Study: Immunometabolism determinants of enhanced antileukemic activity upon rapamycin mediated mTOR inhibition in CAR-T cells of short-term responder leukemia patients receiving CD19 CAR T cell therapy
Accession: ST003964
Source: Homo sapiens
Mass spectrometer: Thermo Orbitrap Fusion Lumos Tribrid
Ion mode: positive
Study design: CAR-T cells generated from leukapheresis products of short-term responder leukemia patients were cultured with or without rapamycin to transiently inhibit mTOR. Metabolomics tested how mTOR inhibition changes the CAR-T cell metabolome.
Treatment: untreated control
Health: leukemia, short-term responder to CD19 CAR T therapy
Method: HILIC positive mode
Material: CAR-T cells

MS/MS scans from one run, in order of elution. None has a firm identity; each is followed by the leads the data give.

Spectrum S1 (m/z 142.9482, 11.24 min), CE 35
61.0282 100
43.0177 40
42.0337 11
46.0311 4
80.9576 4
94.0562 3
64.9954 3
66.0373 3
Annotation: Unknown.

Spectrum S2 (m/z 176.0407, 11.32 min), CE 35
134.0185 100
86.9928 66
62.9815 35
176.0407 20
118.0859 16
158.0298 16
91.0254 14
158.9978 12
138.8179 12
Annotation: Neutral losses: H2O to 158.0298.

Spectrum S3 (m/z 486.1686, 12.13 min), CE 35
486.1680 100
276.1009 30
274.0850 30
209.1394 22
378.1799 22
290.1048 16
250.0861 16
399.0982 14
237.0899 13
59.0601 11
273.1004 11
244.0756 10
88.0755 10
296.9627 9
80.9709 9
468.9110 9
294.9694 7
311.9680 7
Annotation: Small ions: 88.0755 C4H10NO+, 59.0601 C2H7N2+.

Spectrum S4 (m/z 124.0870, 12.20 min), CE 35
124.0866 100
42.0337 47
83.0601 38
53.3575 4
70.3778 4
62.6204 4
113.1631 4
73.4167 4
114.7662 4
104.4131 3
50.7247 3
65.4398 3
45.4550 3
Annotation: Composition C6H10N3+; not identified further. Estimated probability 1.00.

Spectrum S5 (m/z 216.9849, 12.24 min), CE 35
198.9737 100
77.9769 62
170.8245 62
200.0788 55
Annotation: Likely inorganic or metal-containing ion. Estimated probability 0.65.

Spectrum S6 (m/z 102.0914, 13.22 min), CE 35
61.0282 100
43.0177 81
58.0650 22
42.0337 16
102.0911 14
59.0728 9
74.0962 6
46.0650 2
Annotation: Neutral losses: C3H9N to 43.0177. Composition C5H12NO+; not identified further. Estimated probability 1.00. The spectrum may be mixed.
Structure candidates for C5H12NO [M]+, most likely first: acetyl(trimethyl)azanium, CC(=O)[N+](C)(C)C (18%); Glycine betaine aldehyde, C[N+](C)(C)CC=O (14%); none of these (68%)

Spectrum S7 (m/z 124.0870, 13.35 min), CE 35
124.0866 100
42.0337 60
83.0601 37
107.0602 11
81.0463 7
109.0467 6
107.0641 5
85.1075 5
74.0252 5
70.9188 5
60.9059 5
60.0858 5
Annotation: Neutral losses: NH3 to 107.0602. Composition C6H10N3+; not identified further. A better scan would help confirm this. Estimated probability 0.98.

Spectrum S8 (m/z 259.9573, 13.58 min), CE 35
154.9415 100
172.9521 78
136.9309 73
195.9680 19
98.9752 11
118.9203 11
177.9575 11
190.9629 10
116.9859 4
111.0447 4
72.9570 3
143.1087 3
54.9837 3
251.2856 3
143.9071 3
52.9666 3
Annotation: Likely inorganic or metal-containing ion. Estimated probability 0.80.

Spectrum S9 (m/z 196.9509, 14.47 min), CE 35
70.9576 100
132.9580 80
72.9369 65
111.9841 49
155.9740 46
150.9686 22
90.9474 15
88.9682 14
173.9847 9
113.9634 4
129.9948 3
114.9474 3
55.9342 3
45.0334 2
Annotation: Likely inorganic or metal-containing ion. Estimated probability 0.80. The spectrum may be mixed.

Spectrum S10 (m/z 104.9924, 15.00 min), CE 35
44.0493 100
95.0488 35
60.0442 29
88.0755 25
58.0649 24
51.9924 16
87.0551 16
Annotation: Not annotated.

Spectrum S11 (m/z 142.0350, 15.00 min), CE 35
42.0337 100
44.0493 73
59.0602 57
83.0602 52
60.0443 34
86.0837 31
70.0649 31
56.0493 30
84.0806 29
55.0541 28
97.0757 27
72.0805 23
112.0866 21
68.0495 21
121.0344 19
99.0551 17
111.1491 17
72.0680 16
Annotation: Unassigned.

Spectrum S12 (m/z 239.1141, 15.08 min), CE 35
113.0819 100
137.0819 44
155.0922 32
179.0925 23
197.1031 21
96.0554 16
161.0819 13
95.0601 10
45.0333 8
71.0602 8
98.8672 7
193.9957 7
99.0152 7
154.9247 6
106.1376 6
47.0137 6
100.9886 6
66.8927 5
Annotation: Neutral losses: C2H2O to 197.1031, C2H4O2 to 179.0925. Likely formula C10H14N4O3 ([M+H]+, ion C10H15N4O3+). Estimated probability 0.82.

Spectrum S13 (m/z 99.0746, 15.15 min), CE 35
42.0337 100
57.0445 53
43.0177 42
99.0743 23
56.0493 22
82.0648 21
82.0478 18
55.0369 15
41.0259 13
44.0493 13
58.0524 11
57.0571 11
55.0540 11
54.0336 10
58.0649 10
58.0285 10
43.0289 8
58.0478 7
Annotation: Composition C4H8N3+; not identified further. What was isolated is the M+1 isotope of that ion. Estimated probability 0.96. The spectrum may be mixed.

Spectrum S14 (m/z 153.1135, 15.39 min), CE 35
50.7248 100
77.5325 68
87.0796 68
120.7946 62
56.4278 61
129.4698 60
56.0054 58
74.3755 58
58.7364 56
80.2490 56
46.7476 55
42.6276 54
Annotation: Best ion formula, uncertain: C7H13N4+. A better scan would help confirm this. Much of the strong signal is not assigned to this ion.

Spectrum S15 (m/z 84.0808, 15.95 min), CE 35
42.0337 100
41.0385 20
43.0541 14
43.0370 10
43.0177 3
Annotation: Neutral losses: C3H6 to 42.0337. Likely formula C5H9N ([M+H]+, ion C5H10N+). Class: Organonitrogen compounds. Estimated probability 0.87.
Structure candidates for C5H9N [M+H]+, most likely first: Isovaleronitrile, CC(C)CC#N (32%); none of these (68%)
